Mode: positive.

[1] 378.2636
55.0577;0.02
83.0860;0.10 C6H11+
99.0419;0.03
100.1126;1.00 C6H14N+
149.0208;0.04
162.9433;0.04
205.0846;0.02
218.0561;0.03
256.9648;0.04
257.9674;0.03
279.1586;0.02
297.0058;0.03
318.0154;0.03
343.1678;0.02
343.2162;0.04
378.2619;0.86 C22H36NO4+ (precursor)
-> Best ion formula, uncertain: C22H36NO4+. The call may need more than this one scan. Estimated probability 0.65. Retention time: 5.9 min.
Possible structures for C22H35NO4 [M+H]+ (probability): CCCCCCCCOC(=O)c1ccccc1C(=O)OCCN(CC)CC (0.10) | none of these (0.90)

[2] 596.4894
57.0737;0.02
165.0957;0.03
179.1057;0.04 C11H15O2+
207.1008;0.18 C12H15O3+
209.1502;0.01
211.0978;0.02
221.1156;0.02 C13H17O3+
225.1110;0.20 C12H17O4+
291.1600;0.07 C17H23O4+
309.1682;0.30 C17H25O5+
421.3249;0.02
463.3780;0.03 C29H51O4+
477.3918;0.07 C30H53O4+
533.4565;0.07 C34H61O4+ (loss of CH5NO2)
561.4511;0.31 C35H61O5+ (loss of H2O + NH3)
579.0944;0.02
579.4614;0.38 C35H63O6+ (loss of NH3)
596.4883;1.00 C35H66NO6+ (precursor)
-> Best ion formula, uncertain: C35H66NO6+. Estimated probability 0.66. Retention time: 6.4 min.

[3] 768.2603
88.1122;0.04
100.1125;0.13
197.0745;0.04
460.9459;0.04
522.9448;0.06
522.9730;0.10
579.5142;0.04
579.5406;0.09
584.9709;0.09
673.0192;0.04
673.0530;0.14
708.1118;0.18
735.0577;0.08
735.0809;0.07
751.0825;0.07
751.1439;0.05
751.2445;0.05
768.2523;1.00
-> Low-mass fragments fit 100.1125 C6H14N+, 88.1122 C5H14N+. Retention time: 6.1 min.

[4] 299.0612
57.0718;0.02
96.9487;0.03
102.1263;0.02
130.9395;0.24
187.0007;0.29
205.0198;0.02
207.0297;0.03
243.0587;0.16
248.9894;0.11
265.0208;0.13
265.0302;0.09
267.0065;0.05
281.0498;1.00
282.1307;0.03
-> Reads as siloxane background ion. Estimated probability 0.95. Retention time: 5.3 min.

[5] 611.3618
147.0820;0.02
356.0646;0.04
387.1186;0.02
443.1764;0.15 C28H28O3P+
488.9473;0.02
499.2380;0.74 C32H36O3P+
553.4059;0.02
555.3022;0.41 C36H44O3P+ (loss of C4H8)
611.3609;1.00 C40H52O3P+ (precursor)
-> Best ion formula, uncertain: C40H52O3P+. Likely class: Benzene and substituted derivatives. Estimated probability 0.66. Retention time: 5.8 min.
Possible structures for C40H51O3P [M+H]+ (probability): CC(C)(C)c1ccc(OP(Oc2ccc(-c3ccccc3)cc2)Oc2ccc(C(C)(C)C)cc2C(C)(C)C)c(C(C)(C)C)c1 (in silico) (0.10) | none of these (0.90)

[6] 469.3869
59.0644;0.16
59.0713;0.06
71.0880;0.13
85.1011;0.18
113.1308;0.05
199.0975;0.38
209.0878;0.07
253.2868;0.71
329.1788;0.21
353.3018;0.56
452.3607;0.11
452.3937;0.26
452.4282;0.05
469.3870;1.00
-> Ion formula C28H53O5+; adduct and structure open. Another ion of the same compound would help confirm this. Retention time: 5.8 min.

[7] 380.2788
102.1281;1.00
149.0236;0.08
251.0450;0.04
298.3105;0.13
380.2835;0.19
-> Formula candidates: C22H38NO4+ (score 0.75, explains 59%). If C22H38NO4+: fragment formulas: 149.0236 C8H5O3+, 102.1281 C6H16N+. Retention time: 5.4 min.

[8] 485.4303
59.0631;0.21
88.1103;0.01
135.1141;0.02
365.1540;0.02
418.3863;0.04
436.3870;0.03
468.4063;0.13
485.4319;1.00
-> Ion formula C28H57N2O4+; adduct and structure open. Another ion of the same compound would help confirm this. Retention time: 5.7 min.

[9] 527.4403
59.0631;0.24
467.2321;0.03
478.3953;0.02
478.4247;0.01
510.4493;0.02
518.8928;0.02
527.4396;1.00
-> Ion formula C30H59N2O5+; adduct and structure open. Another ion of the same compound would help confirm this. Retention time: 5.8 min.

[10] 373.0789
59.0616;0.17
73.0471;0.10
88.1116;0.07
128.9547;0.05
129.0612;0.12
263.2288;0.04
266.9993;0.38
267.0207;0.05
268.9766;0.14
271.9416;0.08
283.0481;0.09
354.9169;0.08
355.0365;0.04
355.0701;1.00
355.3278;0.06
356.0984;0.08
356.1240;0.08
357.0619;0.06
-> Losses from the precursor: H2O to 355.0701. Low-mass fragments fit 88.1116 C5H14N+. Retention time: 5.3 min.

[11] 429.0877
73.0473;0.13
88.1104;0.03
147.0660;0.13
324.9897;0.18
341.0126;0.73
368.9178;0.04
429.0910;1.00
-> Reads as siloxane background ion. Estimated probability 0.95. Retention time: 6.0 min.

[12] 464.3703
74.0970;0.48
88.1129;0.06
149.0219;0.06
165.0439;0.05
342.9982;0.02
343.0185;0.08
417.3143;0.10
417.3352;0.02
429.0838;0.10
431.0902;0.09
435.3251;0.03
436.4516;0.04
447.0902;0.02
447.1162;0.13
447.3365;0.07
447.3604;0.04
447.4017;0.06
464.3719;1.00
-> Low-mass fragments fit 88.1129 C5H14N+, 74.0970 C4H12N+. Retention time: 6.6 min.

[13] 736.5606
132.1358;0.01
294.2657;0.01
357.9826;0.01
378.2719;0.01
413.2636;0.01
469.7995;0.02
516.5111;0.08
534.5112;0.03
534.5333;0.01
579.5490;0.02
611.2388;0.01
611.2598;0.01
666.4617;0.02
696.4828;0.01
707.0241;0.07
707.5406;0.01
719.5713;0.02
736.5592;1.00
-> Best ion formula, uncertain: C41H80NNaO6P+. Another ion of the same compound would help confirm this. Estimated probability 0.55. Retention time: 6.4 min.

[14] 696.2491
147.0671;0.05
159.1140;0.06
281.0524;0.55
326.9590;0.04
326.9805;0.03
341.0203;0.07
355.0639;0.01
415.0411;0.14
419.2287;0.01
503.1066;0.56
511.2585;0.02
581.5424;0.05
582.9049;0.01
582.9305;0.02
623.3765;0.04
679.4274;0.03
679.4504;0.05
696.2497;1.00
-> Reads as siloxane background ion. Estimated probability 0.95. Retention time: 6.2 min.

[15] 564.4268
111.1180;0.02
120.9958;0.22 C3H5O3S+
193.0154;0.13 C6H9O5S+
211.0248;0.07
285.1653;0.04
286.1698;0.02
289.1796;0.12 C18H25O3+
361.2074;0.11
379.2140;0.16 C18H35O6S+
417.3412;0.03
474.1585;0.03
547.3184;0.02
547.4003;0.76 C30H59O6S+ (loss of NH3)
564.4304;1.00 C30H62NO6S+ (precursor)
-> [M+NH4]+ of C30H58O6S; a weak lead is Propanoic acid, 3,3'-sulfonylbis-, didodecyl ester, CCCCCCCCCCCCOC(=O)CCS(=O)(=O)CCC(=O)OCCCCCCCCCCCC or something close to it. Estimated probability 0.60. Retention time: 5.8 min.
Possible structures for C30H58O6S [M+NH4]+ (probability): Propanoic acid, 3,3'-sulfonylbis-, didodecyl ester, CCCCCCCCCCCCOC(=O)CCS(=O)(=O)CCC(=O)OCCCCCCCCCCCC (0.60) | none of these (0.40)

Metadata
Run type: standard
Method: QTOF positive mode
Material: lipid standards
Title: Metabolomics Workbench ST000722 - GNPS - Metabolomics of Diapause in Aedes albopictus
